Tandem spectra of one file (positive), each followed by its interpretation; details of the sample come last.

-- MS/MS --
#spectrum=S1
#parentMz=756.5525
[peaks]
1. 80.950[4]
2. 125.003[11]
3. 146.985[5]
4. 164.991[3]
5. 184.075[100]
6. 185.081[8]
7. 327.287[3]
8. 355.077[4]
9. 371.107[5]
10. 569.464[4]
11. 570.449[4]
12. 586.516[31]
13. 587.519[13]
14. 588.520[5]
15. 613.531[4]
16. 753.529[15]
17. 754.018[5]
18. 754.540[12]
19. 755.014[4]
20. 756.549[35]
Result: Likely formula C42H78NO8P ([M+H]+, ion C42H79NO8P+). Estimated probability 0.75. Observed at 736 s.

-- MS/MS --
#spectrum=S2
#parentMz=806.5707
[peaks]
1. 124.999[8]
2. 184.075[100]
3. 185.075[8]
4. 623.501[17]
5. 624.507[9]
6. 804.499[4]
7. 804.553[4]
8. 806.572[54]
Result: Likely formula C46H80NO8P ([M+H]+, ion C46H81NO8P+). Class: Glycerophospholipids. Estimated probability 0.82. Observed at 737 s.

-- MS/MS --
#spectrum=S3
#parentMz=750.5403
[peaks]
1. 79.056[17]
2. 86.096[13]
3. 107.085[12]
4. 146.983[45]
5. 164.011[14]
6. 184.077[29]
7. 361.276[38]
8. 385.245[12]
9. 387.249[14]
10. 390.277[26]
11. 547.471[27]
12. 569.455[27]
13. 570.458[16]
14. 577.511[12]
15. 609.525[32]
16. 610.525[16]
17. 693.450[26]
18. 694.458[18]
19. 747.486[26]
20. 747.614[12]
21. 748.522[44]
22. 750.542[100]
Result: Mass differences fit C2H8NO4P to 609.525. Tentative composition C43H77NO7P+. A better scan would help confirm this. Observed at 746 s.

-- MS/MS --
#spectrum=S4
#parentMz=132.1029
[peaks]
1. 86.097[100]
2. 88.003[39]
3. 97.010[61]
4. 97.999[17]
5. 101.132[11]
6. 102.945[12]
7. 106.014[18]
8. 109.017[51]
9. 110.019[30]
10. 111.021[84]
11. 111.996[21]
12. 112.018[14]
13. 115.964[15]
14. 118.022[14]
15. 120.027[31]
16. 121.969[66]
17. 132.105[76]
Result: Mass differences fit CH2O2 to 86.097. Low-mass fragments fit 86.097 C5H12N+. No formula scored well. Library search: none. Observed at 756 s.

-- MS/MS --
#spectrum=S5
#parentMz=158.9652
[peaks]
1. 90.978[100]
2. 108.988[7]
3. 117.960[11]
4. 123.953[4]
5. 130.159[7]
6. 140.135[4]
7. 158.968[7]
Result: Likely inorganic or metal-containing ion. Estimated probability 0.80. Observed at 769 s.

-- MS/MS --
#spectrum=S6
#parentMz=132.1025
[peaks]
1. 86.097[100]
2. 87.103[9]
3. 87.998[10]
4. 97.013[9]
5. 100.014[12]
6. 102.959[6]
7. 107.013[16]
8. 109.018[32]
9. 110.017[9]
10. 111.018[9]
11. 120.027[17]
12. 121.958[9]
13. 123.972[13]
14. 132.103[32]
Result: Mass differences fit CH2O2 to 86.097. Tentative composition C6H14NO2+. A better scan would help confirm this. Observed at 786 s.

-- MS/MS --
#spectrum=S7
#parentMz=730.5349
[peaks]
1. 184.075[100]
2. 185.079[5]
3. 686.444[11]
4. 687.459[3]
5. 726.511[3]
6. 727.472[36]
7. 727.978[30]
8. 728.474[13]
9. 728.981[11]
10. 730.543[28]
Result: Likely formula C40H76NO8P ([M+H]+, ion C40H77NO8P+). Observed at 813 s.

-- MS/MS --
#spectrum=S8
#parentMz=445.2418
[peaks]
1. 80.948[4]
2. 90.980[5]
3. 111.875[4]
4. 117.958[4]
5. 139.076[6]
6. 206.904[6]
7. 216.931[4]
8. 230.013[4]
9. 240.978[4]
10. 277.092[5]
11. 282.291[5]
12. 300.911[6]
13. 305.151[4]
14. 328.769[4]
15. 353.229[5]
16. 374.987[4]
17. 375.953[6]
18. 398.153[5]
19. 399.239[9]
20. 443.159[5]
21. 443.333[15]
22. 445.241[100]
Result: Mass differences fit CH2O2 to 399.239. No formula scored well. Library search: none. Observed at 818 s.

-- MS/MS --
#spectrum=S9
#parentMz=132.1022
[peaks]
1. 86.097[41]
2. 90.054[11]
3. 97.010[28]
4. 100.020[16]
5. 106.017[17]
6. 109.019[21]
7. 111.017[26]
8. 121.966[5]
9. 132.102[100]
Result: Mass differences fit CH2O2 to 86.097. Tentatively Leucine, CC(C)CC(N)C(=O)O or a related isomer (C6H13NO2, [M+H]+). Observed at 834 s.

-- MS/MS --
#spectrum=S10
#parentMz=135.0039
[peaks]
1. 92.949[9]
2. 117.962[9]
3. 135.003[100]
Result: Likely inorganic or metal-containing ion. A better scan would help confirm this. Estimated probability 0.73. Observed at 836 s.

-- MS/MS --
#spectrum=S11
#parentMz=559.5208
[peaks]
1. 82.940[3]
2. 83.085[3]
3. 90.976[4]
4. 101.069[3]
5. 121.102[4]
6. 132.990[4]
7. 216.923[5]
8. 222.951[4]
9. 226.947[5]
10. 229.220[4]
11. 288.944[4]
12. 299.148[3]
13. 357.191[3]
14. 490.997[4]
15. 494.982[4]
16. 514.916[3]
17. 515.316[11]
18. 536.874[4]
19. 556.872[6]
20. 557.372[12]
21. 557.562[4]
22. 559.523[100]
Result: Tentative composition C34H68N2NaO2+. This ion alone may not settle the call. Observed at 859 s.

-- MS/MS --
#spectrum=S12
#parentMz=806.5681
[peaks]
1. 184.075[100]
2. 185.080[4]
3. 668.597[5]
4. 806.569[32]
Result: Likely formula C46H80NO8P ([M+H]+, ion C46H81NO8P+). A better scan would help confirm this. Estimated probability 0.88. Observed at 864 s.

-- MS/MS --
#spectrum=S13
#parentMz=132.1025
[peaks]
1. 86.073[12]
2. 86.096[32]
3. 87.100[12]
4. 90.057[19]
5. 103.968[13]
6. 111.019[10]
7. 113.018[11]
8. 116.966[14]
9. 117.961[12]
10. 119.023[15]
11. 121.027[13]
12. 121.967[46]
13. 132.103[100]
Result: Mass differences fit CH2O2 to 86.096. Likely formula C6H13NO2 ([M+H]+, ion C6H14NO2+). Much of the strong signal is not assigned to this ion. Observed at 868 s.

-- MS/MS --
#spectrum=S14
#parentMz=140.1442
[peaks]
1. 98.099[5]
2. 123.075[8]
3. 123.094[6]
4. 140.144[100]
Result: Tentative composition C9H18N+. A better scan would help confirm this. Observed at 878 s.

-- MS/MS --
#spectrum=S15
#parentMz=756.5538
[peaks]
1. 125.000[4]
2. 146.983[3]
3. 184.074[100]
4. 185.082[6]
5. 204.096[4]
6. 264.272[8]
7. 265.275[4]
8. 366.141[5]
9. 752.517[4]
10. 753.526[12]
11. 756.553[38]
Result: Likely formula C42H78NO8P ([M+H]+, ion C42H79NO8P+). Estimated probability 0.91. Observed at 880 s.

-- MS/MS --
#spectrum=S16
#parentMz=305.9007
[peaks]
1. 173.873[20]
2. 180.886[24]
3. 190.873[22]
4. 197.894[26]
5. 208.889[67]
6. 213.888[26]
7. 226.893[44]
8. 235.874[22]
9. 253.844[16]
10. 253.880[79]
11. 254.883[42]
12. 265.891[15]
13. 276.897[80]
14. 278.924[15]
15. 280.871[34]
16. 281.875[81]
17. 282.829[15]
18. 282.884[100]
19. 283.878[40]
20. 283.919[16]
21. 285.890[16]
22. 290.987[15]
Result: Likely inorganic or metal-containing ion. A better scan would help confirm this. Estimated probability 0.69. Observed at 892 s.

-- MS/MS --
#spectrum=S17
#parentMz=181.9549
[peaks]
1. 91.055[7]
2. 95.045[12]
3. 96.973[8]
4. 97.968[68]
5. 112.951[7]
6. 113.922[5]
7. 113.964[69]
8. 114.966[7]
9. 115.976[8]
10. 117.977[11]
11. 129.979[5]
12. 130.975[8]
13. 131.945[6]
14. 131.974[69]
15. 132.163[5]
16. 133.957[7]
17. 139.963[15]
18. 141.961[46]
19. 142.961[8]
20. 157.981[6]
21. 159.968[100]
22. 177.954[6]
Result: Likely inorganic or metal-containing ion. Estimated probability 0.80. Observed at 900 s.

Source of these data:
Species: Mus musculus
MS platform: Bruker impact HD (Q-TOF)
Sample: time: embryonic day 17.5; material: fetal brain
Study: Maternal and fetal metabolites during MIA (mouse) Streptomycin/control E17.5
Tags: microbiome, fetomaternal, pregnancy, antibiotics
